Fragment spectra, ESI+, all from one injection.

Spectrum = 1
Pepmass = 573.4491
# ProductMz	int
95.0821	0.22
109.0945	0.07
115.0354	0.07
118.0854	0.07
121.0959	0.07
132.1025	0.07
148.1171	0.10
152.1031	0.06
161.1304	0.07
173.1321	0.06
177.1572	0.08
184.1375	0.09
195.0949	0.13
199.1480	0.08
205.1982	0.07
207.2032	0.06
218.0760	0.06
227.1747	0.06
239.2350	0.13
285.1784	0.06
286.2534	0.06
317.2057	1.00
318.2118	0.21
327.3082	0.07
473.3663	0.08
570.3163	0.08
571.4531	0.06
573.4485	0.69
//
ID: Fragments with one fitting formula: 173.1321 C13H17+, 132.1025 C6H14NO2+, 118.0854 C5H12NO2+. Observed at 9.4 min.

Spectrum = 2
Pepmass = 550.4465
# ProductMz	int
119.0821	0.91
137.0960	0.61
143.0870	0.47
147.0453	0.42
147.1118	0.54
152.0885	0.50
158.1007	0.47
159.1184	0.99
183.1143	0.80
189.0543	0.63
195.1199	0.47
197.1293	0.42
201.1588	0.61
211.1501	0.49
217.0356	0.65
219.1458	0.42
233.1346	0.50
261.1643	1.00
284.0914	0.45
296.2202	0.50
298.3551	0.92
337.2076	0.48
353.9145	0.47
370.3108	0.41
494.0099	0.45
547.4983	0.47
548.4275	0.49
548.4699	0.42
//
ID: Best ion formula, uncertain: C33H60NO5+. Observed at 9.7 min.

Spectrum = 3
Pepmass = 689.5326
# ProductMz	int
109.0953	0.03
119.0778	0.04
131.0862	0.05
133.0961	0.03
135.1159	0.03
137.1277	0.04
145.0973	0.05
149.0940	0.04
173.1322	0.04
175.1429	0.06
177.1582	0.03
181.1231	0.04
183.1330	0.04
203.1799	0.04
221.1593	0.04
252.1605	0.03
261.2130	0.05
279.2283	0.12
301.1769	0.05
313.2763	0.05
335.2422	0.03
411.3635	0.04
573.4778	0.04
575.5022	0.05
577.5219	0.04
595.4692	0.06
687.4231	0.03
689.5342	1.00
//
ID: Fragments with one fitting formula: 173.1322 C13H17+, 145.0973 C6H13N2O2+, 135.1159 C10H15+, 131.0862 C10H11+. Observed at 9.6 min.

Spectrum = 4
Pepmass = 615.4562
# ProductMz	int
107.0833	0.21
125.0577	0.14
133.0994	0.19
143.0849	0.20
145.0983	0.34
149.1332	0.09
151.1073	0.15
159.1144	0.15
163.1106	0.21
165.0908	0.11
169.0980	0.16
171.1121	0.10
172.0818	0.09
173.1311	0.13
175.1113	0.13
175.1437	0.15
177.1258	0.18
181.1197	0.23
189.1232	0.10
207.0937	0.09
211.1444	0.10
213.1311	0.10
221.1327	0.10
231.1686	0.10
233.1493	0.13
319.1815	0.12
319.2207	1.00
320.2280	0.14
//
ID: Fragments with one fitting formula: 151.1073 C5H15N2O3+, 149.1332 C11H17+, 143.0849 C11H11+. Observed at 6.6 min.

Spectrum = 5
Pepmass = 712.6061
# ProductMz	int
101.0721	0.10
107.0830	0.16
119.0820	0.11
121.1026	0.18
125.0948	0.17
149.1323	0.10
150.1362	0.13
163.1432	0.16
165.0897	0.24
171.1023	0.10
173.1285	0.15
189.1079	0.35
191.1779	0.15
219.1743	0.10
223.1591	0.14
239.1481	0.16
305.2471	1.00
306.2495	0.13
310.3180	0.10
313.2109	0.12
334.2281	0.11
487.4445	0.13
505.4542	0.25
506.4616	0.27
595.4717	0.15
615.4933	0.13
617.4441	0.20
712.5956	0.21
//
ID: Fragments with one fitting formula: 173.1285 C8H17N2O2+, 171.1023 C9H15O3+, 163.1432 C7H19N2O2+, 149.1323 C11H17+. Observed at 9.6 min.

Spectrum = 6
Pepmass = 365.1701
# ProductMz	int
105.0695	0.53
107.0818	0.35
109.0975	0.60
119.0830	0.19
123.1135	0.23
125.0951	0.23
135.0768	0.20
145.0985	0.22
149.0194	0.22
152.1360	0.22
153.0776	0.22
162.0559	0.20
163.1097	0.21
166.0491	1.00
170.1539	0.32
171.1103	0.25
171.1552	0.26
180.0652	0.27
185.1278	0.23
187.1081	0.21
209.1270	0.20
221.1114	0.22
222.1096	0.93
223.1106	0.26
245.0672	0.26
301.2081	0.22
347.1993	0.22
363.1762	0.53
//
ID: C18H25N2O6+; most likely C18H24N2O6 as [M+H]+. No structure assigned. Class: Carboxylic acids and derivatives. This scan alone may not settle the call. Observed at 3.8 min.
Annotated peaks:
- 245.0672 C13H11NO4+•
- 187.1081 C8H15N2O3+
- 185.1278 C9H17N2O2+
- 180.0652 C9H10NO3+
- 170.1539 C10H20NO+
- 166.0491 C8H8NO3+
- 153.0776 C8H11NO2+•
- 149.0194 C3H5N2O5+
- 135.0768 C4H11N2O3+
- 125.0951 C8H13O+
- 107.0818 C3H11N2O2+
- 105.0695 C8H9+

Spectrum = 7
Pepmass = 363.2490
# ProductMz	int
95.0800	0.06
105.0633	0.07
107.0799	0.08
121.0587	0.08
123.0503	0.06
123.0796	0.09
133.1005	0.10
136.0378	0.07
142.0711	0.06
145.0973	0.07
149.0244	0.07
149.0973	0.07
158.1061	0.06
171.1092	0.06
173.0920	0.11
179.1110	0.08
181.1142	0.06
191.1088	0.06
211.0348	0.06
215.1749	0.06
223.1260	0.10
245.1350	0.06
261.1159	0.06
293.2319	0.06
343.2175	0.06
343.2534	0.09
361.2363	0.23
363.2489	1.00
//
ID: Fragments with one fitting formula: 173.0920 C7H13N2O3+, 145.0973 C6H13N2O2+, 133.1005 C10H13+. Observed at 6.6 min.

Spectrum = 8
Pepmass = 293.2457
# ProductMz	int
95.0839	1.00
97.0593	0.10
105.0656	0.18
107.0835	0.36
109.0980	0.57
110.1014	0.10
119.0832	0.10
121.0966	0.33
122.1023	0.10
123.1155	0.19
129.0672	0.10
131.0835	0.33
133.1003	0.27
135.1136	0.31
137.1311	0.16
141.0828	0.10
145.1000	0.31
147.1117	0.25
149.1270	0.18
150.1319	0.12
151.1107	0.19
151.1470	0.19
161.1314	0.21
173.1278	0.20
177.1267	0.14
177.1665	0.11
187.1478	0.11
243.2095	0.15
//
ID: Fragments with one fitting formula: 133.1003 C10H13+. Observed at 7.9 min.

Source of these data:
Organism: Atta texana
Mass spectrometer: maXis
Sample: extract: dichloromethane-methanol (2:1); material: fungus garden; method: C18 reversed phase LC, maXis Q-TOF, ESI positive; setting: fungus garden layer A
Dataset: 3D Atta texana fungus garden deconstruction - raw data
